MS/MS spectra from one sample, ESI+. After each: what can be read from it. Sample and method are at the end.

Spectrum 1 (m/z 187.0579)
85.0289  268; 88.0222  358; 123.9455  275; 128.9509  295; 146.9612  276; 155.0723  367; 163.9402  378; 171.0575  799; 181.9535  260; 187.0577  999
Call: Ion formula probably C6H12NaO5+. A better scan would help confirm this. Some main peaks are unassigned, so the spectrum may be mixed. Eluted at 28 s.

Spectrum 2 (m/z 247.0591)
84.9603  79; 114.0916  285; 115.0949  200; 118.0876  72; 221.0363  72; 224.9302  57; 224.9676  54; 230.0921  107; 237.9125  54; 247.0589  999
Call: Ion formula probably C9H12KN4O2+. Another ion of the same compound would help confirm this. Eluted at 29 s.

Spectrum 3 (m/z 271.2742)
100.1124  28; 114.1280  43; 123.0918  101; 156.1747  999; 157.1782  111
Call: C16H35N2O+; most likely C16H34N2O as [M+H]+. No structure assigned. Class: Carboxylic acids and derivatives. Eluted at 30 s.
Fragment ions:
  m/z 114.1280 C7H16N+ (loss of C9H19NO)
  m/z 156.1747 C10H22N+ (loss of C6H13NO)

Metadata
Organism: Homo sapiens
Acquired on: Q Exactive
Preparation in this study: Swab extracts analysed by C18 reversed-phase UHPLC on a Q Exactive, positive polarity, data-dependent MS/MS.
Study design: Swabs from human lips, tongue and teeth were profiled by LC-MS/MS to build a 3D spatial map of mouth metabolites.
Material: mouth swab
Method: C18 RP-UHPLC, Q Exactive, positive mode
Title: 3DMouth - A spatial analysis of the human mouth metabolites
